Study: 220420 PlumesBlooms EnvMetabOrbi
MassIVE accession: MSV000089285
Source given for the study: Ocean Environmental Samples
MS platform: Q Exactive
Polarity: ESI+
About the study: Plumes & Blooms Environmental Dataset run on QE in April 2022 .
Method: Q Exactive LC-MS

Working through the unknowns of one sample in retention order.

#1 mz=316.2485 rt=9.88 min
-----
81.0703: 25 "C6H9+"
88.0759: 17
95.0856: 18 "C7H11+"
107.0856: 18 "C8H11+"
111.0807: 19 "C7H11O+"
121.1010: 21 "C9H13+"
147.1169: 17 "C11H15+"
235.1331: 18
249.1852: 59 "C16H25O2+ loss of CH9NO2"
267.1954: 100 "C16H27O3+ loss of CH7NO"
-----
Ion C17H34NO4+, likely [M+NH4]+ of C17H30O4; structure open. A better scan would help confirm this. (p = 0.90)

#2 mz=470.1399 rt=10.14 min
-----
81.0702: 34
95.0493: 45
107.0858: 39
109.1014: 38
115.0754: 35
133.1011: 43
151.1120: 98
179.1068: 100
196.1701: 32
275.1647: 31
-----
Low-mass fragments fit 151.1120 C10H15O+, 133.1011 C10H13+, 115.0754 C6H11O2+, 109.1014 C8H13+, 107.0858 C8H11+, 95.0493 C6H7O+, 81.0702 C6H9+. Formula candidates: C15H30NNaO12P+ 0.12. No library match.

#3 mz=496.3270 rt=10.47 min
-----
95.0857: 15 "C7H11+"
104.1071: 80 "C5H14NO+"
140.0831: 23
199.1113: 13 "C14H15O+"
227.2007: 20 "C14H27O2+"
351.2318: 29 "C24H31O2+"
363.0098: 20
369.2429: 100 "C24H33O3+"
395.0358: 20
429.2615: 15
-----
Best ion formula, uncertain: C27H46NO7+. (p = 0.54)

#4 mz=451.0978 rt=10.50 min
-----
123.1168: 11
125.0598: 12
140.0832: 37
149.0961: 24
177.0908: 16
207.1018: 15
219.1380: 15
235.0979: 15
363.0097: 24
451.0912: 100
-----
Low-mass fragments fit 149.0961 C10H13O+, 125.0598 C7H9O2+, 123.1168 C9H15+. Formula candidates: C19H19N2O11+ 0.24. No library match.

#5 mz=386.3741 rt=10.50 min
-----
142.1592: 23 "C9H20N+"
170.1541: 22 "C10H20NO+"
172.1698: 27 "C10H22NO+"
212.1646: 86 "C12H22NO2+"
277.1801: 21
313.3215: 100 "C19H41N2O+ loss of C3H7NO"
341.3165: 49 "C20H41N2O2+ loss of C2H7N"
-----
Best ion formula, uncertain: C22H48N3O2+. (p = 0.85)

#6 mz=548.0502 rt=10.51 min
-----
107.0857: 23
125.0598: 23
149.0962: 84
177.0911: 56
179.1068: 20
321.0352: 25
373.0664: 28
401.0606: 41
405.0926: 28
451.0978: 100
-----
Low-mass fragments fit 149.0962 C10H13O+, 125.0598 C7H9O2+, 107.0857 C8H11+. No formula scored well. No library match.

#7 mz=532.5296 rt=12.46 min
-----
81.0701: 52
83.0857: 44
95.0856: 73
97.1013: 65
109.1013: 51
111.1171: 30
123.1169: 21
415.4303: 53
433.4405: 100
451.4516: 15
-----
Low-mass fragments fit 123.1169 C9H15+, 111.1171 C8H15+, 109.1013 C8H13+, 97.1013 C7H13+, 95.0856 C7H11+, 83.0857 C6H11+, 81.0701 C6H9+. No formula scored well. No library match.
